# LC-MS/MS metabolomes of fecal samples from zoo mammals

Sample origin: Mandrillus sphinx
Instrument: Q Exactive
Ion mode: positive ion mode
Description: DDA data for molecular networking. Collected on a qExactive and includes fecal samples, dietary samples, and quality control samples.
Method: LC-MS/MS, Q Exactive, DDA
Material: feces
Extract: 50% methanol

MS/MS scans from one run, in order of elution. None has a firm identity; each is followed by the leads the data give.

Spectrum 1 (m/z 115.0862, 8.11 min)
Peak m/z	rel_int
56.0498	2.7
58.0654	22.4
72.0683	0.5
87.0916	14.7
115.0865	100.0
[M+H]+ of C5H10N2O; best candidate, uncertain: 1,3-Dimethyl-2-imidazolidinone, CN1CCN(C)C1=O. (p = 0.68).
Possible structures for C5H10N2O [M+H]+ (probability): 1,3-Dimethyl-2-imidazolidinone, CN1CCN(C)C1=O: 68%; 1-methylpiperazin-2-one, CN1CCNCC1=O: 7%; other: 25%
Fragment ions: m/z 56.0498 C3H6N+; m/z 58.0654 C3H8N+; m/z 87.0916 C4H11N2+; m/z 115.0865 C5H11N2O+ (precursor)

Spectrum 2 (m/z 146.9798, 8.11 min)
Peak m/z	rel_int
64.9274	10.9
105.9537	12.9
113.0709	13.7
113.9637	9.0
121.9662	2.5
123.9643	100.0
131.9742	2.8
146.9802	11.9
Likely inorganic or metal-containing ion. (p = 0.80)

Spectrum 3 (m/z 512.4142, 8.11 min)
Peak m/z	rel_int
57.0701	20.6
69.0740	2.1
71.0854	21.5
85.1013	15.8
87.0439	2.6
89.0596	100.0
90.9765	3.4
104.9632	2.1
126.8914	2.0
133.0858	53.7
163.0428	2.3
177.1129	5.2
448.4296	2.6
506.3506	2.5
[M+NH4]+ of C26H54O8; a weak lead is Dodecylheptaglycol, CCCCCCCCCCCCOCCOCCOCCOCCOCCOCCOCCO or something close to it. Likely class: Organooxygen compounds. (p = 0.52).
Possible structures for C26H54O8 [M+NH4]+ (probability): Dodecylheptaglycol, CCCCCCCCCCCCOCCOCCOCCOCCOCCOCCOCCO: 52%; other: 48%
Fragment ions: m/z 57.0701 C4H9+; m/z 71.0854 C5H11+; m/z 85.1013 C6H13+; m/z 89.0596 C4H9O2+; m/z 133.0858 C6H13O3+; m/z 177.1129 C8H17O4+

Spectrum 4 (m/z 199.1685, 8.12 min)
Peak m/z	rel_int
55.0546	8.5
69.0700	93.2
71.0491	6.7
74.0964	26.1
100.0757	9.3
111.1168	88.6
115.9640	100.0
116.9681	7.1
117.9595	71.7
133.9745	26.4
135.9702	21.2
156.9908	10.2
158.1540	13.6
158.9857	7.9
Composition C12H23O2+; not identified further. Much of the strong signal is not assigned to this ion.

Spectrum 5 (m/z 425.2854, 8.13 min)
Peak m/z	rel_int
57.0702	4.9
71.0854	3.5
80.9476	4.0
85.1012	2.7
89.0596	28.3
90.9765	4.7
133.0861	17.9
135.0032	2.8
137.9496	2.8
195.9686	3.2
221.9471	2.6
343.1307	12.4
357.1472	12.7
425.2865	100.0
[M+Na]+ of C22H42O6; a weak lead is Span 40, CCCCCCCCCCCCCCCC(=O)OCC(O)C1OCC(O)C1O or something close to it. Likely class: Fatty Acyls. (p = 0.65).
Possible structures for C22H42O6 [M+Na]+ (probability): Span 40, CCCCCCCCCCCCCCCC(=O)OCC(O)C1OCC(O)C1O: 65%; other: 35%
Fragment ions: m/z 57.0702 C4H9+; m/z 71.0854 C5H11+; m/z 85.1012 C6H13+; m/z 425.2865 C22H42NaO6+ (precursor)

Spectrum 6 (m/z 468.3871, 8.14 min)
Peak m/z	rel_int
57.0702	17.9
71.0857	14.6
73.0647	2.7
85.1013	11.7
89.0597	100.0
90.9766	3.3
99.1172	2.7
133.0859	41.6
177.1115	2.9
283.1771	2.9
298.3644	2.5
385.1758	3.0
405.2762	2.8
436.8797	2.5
[M+NH4]+ of C24H50O7; a weak lead is Hexaethylene glycol monododecyl ether, CCCCCCCCCCCCOCCOCCOCCOCCOCCOCCO or something close to it. Likely class: Organooxygen compounds. (p = 0.55).
Possible structures for C24H50O7 [M+NH4]+ (probability): Hexaethylene glycol monododecyl ether, CCCCCCCCCCCCOCCOCCOCCOCCOCCOCCO: 55%; other: 45%
Fragment ions: m/z 57.0702 C4H9+; m/z 71.0857 C5H11+; m/z 85.1013 C6H13+

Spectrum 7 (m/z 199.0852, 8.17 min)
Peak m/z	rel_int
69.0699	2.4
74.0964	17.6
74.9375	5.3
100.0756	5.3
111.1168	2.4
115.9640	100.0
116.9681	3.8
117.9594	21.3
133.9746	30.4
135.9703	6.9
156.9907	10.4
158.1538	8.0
Small ions: 74.0964 C4H12N+.

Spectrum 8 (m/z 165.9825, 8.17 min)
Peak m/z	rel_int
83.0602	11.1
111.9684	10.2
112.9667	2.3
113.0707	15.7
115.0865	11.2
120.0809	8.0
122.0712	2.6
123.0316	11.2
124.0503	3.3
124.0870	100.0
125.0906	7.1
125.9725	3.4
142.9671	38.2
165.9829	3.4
Likely inorganic or metal-containing ion. This scan alone may not settle the call. (p = 0.78)

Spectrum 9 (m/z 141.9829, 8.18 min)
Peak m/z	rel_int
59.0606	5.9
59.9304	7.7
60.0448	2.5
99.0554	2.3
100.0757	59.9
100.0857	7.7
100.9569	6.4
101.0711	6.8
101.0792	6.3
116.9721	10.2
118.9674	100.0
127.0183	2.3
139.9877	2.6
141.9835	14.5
Likely inorganic or metal-containing ion. (p = 0.80)

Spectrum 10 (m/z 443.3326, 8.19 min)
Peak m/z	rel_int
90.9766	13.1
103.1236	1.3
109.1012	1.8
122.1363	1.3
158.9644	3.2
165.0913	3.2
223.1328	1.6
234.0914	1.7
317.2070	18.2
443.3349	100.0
Tentative composition C23H48NaO6+. This ion alone may not settle the call.

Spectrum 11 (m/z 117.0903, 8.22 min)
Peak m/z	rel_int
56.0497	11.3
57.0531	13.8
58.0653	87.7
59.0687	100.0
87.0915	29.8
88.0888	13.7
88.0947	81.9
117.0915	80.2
Small ions: 87.0915 C4H11N2+, 58.0653 C3H8N+, 56.0497 C3H6N+.

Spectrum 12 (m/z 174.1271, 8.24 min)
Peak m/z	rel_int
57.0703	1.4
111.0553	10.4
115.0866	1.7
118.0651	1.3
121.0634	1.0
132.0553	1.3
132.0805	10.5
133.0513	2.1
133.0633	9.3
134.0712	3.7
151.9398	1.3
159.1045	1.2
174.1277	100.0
Tentative composition C12H16N+.

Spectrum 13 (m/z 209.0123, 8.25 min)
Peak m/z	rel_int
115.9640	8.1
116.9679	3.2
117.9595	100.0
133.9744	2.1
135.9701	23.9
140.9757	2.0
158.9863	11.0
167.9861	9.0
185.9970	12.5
Likely inorganic or metal-containing ion. (p = 0.80)

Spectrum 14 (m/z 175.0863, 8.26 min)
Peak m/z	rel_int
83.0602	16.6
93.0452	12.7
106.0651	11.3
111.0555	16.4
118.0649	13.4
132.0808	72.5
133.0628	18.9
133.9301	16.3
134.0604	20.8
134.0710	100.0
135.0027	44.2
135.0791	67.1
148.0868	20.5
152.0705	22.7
Losses from the precursor: HNCO to 132.0808. Small ions: 134.0710 C7H8N3+, 132.0808 C9H10N+, 118.0649 C8H8N+, 111.0555 C5H7N2O+, 106.0651 C7H8N+, 93.0452 C5H5N2+, 83.0602 C4H7N2+.

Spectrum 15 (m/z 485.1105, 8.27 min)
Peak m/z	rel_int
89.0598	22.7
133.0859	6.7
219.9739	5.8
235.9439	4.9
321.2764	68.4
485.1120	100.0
Tentative composition C23H21F3N2NaO3S+. This ion alone may not settle the call.
